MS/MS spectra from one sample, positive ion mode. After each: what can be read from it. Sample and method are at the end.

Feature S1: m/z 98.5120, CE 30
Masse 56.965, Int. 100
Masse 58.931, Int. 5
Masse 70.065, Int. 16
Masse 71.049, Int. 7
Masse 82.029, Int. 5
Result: No confident match or formula. The spectrum may be mixed. Elutes at 7.4 min.

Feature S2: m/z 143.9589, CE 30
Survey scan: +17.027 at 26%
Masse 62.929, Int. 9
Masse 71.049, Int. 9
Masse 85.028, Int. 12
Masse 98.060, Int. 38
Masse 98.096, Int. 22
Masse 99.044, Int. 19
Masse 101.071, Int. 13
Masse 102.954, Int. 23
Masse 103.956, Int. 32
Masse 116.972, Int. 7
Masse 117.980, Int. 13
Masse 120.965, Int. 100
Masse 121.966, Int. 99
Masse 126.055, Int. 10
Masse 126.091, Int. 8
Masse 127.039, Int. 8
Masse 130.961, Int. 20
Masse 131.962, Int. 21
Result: Unknown. Elutes at 7.4 min.

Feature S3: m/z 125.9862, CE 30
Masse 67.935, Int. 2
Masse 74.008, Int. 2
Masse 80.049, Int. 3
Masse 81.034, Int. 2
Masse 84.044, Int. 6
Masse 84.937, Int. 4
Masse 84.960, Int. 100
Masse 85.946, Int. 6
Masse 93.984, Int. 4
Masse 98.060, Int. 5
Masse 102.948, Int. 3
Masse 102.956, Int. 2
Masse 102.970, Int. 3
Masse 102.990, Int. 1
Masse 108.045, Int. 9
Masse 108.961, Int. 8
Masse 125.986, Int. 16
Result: Reads as calcium adduct ion (CaC3H4NO2+). Elutes at 7.4 min.

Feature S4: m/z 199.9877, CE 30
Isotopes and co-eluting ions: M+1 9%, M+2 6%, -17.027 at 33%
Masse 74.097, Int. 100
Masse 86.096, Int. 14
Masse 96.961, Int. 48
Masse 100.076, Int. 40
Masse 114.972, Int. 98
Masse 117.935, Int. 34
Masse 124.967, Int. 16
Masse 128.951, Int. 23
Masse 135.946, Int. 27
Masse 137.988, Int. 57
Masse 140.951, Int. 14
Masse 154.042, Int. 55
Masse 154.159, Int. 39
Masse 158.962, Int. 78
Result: Likely inorganic or metal-containing ion. Elutes at 7.4 min.

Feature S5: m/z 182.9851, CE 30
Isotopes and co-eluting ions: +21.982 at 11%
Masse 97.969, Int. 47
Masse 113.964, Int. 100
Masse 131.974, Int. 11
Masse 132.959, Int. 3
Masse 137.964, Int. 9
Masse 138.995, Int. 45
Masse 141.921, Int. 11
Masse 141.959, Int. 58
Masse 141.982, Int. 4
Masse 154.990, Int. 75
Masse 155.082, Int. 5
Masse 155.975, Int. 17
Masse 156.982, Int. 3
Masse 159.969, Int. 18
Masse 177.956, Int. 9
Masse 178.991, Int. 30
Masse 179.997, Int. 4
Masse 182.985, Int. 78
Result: Likely inorganic or metal-containing ion. Elutes at 7.4 min.

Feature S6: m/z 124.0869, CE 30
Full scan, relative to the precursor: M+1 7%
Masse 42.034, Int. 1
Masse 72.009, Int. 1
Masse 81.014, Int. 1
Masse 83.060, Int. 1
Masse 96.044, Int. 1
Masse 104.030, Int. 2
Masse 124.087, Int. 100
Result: Ion formula C6H10N3+; adduct and structure open. This scan alone may not settle the call. Elutes at 7.4 min.

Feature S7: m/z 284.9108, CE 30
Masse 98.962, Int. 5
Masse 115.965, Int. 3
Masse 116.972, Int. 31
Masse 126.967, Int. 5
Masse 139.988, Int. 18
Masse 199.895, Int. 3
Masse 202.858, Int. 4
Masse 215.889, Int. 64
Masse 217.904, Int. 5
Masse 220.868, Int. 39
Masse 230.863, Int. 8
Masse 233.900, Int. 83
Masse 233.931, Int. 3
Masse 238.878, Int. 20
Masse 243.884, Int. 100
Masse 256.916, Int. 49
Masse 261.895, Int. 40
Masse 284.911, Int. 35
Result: Likely inorganic or metal-containing ion. Elutes at 7.4 min.

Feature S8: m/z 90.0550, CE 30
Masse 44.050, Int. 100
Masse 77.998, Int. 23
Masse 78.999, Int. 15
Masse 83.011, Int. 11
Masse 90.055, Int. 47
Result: Ion C3H8NO2+, likely [M+H]+ of C3H7NO2; structure open. The spectrum may be mixed. Elutes at 7.4 min.
Peaks: 90.055 precursor; 44.050 C2H6N+ (loss of CH2O2)
Possible structures for C3H7NO2 [M+H]+ (probability): Alanine, CC(N)C(=O)O 0.11; Ethyl carbamate, CCOC(N)=O 0.03; something else 0.86

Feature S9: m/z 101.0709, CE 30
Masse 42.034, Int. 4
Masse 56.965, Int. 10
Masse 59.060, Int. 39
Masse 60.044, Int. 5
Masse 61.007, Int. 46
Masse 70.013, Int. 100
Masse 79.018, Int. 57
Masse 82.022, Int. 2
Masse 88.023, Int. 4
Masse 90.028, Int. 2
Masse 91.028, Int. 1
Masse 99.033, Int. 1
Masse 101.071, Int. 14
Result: Ion formula C4H9N2O+; adduct and structure open. This scan alone may not settle the call. Some main peaks are unassigned, so the spectrum may be mixed. The spectrum may be mixed. Elutes at 7.4 min.

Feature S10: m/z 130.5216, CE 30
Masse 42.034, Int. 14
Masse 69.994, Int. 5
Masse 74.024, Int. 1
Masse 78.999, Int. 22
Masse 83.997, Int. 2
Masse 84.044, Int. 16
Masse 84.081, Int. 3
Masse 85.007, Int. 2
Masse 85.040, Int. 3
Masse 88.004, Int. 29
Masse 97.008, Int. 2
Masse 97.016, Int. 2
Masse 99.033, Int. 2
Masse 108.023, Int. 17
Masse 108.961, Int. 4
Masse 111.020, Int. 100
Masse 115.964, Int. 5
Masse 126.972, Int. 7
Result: No confident match or formula. Elutes at 7.4 min.

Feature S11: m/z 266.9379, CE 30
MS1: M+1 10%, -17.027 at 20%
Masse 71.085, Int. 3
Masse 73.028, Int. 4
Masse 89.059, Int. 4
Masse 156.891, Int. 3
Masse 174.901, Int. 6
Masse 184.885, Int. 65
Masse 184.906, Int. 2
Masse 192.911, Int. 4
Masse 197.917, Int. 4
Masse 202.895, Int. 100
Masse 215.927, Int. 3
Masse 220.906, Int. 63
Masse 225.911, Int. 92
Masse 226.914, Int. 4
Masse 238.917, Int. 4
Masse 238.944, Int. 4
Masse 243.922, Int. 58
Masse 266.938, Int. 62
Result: Likely inorganic or metal-containing ion. Elutes at 7.5 min.

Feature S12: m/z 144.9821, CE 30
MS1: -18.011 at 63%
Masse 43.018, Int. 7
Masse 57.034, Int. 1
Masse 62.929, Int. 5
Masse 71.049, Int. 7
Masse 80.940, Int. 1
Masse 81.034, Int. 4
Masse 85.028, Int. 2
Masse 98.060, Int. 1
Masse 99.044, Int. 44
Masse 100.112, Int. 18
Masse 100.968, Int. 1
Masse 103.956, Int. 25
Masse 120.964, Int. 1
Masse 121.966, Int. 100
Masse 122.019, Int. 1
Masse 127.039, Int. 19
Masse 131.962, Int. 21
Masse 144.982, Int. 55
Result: Likely inorganic or metal-containing ion. Elutes at 7.5 min.

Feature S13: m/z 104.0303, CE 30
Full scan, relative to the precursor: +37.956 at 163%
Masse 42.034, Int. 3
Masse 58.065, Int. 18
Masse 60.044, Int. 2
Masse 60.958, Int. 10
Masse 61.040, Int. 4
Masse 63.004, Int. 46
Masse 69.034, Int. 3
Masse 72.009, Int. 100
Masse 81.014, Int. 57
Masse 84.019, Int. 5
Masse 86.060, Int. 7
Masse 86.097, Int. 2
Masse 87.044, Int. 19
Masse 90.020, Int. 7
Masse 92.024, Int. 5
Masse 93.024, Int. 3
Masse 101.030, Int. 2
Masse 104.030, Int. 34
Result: Unknown. Elutes at 7.5 min.

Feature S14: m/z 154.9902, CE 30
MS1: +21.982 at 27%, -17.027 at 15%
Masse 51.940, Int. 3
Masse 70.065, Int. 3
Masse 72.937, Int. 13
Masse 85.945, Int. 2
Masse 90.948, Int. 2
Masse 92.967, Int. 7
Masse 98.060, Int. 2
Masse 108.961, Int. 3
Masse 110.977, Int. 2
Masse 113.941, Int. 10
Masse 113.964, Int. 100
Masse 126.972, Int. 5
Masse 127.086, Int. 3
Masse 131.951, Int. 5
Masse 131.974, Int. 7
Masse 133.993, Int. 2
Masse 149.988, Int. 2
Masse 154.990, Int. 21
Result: Likely inorganic or metal-containing ion. Elutes at 7.5 min.

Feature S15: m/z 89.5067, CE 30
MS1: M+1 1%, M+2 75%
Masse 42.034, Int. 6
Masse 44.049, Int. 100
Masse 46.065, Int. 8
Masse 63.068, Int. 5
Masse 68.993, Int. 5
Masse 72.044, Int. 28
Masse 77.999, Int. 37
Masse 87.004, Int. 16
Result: No confident match or formula. Elutes at 7.5 min.

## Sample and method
Source: Lacticaseibacillus casei
Instrument: Thermo Orbitrap Exploris 120
Sample: dose: 1.5 mM; material: bacterial cells; method: positive ion mode, reversed phase; genotype: wild type; time: 2 hours; medium: MRS; treatment: hydrogen peroxide oxidative stress
Study: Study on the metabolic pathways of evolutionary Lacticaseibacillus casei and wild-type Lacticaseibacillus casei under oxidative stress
